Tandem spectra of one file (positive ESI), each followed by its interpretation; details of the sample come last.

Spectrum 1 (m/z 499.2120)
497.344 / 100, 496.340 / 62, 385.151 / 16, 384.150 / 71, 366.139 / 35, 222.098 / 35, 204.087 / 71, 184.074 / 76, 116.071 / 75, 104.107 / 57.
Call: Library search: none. No formula scored well. By mass alone: 116.071 C5H10NO2+, 104.107 C5H14NO+. Often a marker: 104.107 (choline); isomers are possible. RT = 9.0 min CE 20.

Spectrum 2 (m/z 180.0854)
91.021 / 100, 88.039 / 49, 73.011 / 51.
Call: Ion formula probably C6H14NO5+. This scan alone may not settle the call. Much of the strong signal is not assigned to this ion. RT = 9.1 min CE 20.

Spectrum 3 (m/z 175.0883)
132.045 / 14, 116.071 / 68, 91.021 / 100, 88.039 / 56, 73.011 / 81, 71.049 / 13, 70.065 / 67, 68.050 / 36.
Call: Ion formula probably C10H11N2O+. May be an in-source fragment. Much of the strong signal is not assigned to this ion. RT = 9.2 min CE 20.

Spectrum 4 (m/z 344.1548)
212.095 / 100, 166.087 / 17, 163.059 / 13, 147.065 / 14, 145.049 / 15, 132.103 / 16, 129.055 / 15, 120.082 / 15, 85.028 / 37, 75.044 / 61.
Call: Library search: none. No formula scored well. By mass alone: 75.044 C3H7O2+. RT = 9.4 min CE 20.

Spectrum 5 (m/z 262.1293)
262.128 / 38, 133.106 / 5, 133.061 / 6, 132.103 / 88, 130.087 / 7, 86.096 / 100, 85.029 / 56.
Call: Ion formula probably C11H20NO6+. RT = 9.4 min CE 20.
Peak assignments: 262.128 precursor; 132.103 C6H14NO2+; 130.087 C6H12NO2+; 86.096 C5H12N+; 85.029 C4H5O2+

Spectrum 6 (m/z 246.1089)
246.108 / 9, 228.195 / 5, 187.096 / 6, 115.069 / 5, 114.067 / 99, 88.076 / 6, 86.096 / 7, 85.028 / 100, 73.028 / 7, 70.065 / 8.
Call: Likely formula C9H15N3O5 ([M+H]+, ion C9H16N3O5+). RT = 9.5 min CE 20.
Chance of each structure: CC(O)c1cn(C2OC(CO)C(O)C2O)nn1 as [M+H]+ 5%; CC(O)c1ncn(C2OC(CO)C(O)C2O)n1 as [M+H]+ 4%; Zebularine, O=c1ncccn1C1OC(CO)C(O)C1O as [M+NH4]+ 4%; not listed 87%
Peak assignments: 246.108 precursor; 114.067 C4H8N3O+; 88.076 C4H10NO+; 86.096 C5H12N+; 85.028 C4H5O2+; 73.028 C3H5O2+; 70.065 C4H8N+

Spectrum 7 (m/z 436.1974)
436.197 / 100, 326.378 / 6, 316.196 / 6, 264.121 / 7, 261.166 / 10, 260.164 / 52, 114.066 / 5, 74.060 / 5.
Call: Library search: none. No formula scored well. Neutral losses: C6H8O6 to 260.164. By mass alone: 74.060 C3H8NO+. RT = 9.5 min CE 20.

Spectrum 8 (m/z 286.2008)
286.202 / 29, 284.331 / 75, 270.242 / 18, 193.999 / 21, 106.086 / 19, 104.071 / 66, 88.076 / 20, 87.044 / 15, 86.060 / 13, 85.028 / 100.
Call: Ion formula probably C15H28NO4+. RT = 9.6 min CE 20.
Peak assignments: 286.202 precursor; 106.086 C4H12NO2+; 104.071 C4H10NO2+; 88.076 C4H10NO+; 87.044 C4H7O2+; 86.060 C4H8NO+; 85.028 C4H5O2+

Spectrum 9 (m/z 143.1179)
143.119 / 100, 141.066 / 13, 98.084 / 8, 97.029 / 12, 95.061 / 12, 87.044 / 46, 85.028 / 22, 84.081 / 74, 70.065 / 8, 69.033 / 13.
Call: Ion formula probably C7H15N2O+. RT = 9.6 min CE 20.
Peak assignments: 143.119 precursor; 95.061 C5H7N2+; 84.081 C5H10N+; 70.065 C4H8N+; 69.033 C4H5O+

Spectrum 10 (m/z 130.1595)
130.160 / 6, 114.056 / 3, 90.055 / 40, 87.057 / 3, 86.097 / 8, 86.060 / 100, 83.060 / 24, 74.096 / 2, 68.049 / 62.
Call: Ion formula probably C8H20N+. Much of the strong signal is not assigned to this ion. RT = 9.6 min CE 20.

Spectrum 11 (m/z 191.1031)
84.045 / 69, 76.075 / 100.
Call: Likely formula C7H14N2O4 ([M+H]+, ion C7H15N2O4+). This scan alone may not settle the call. RT = 9.7 min CE 20.
Chance of each structure for C7H14N2O4 [M+H]+: n5-(2-hydroxyethyl)-l-glutamine, NC(CCC(=O)NCCO)C(=O)O 37%; not listed 63%
Peak assignments: 84.045 C4H6NO+; 76.075 C3H10NO+

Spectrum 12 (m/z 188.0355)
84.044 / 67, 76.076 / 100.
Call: [M+Na]+ of C5H11NO3S, probably Methionine sulfoxide, C[S+]([O-])CCC(N)C(=O)O. This ion alone may not settle the call. RT = 9.8 min CE 20.
Peak assignments: 84.044 C4H6NO+; 76.076 C3H10NO+

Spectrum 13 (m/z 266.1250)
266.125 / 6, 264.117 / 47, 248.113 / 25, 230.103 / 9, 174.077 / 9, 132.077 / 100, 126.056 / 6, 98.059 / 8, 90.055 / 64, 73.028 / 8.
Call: Likely formula C9H17N3O6 ([M+H]+, ion C9H18N3O6+). The selected precursor is its M+2 isotope peak. RT = 9.9 min CE 20.

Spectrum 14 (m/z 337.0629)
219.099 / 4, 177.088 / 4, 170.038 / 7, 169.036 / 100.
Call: [2M+H]+ of C5H4N4O3; a weak lead is Uric acid, O=c1[nH]c(=O)c2[nH]c(O)nc2[nH]1 or something close to it. This ion alone may not settle the call. RT = 10.0 min CE 20.
Peak assignments: 169.036 C5H5N4O3+

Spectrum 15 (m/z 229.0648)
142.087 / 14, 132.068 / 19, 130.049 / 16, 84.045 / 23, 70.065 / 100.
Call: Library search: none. Tentative formulas, best first: C9H13N2O3S+ (score 0.78, explains 100%). Top candidate: [M+H]+ of C9H12N2O3S. Assuming C9H13N2O3S+: fragments: 142.087 C7H12NO2+, 130.049 C5H8NO3+, 84.045 C4H6NO+, 70.065 C4H8N+. The spectrum may be mixed. RT = 10.2 min CE 20.

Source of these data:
Organism or sample type: Homo sapiens
MS platform: Bruker Impact II QqTOF
Preparation in this study: Serum extracted with methanol and methyl tert-butyl ether, polar phase reconstituted in acetonitrile/water; HILIC (SeQuant ZIC-pHILIC) LC-MS/MS on Bruker Impact II QqTOF, data-dependent acquisition, positive mode.
Method: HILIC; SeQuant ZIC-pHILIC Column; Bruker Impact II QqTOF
Clinical group: decompensated NAFLD-related cirrhosis
Material: serum
This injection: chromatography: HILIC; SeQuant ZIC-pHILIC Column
Data set: Cirrhosis-related metabolomics study
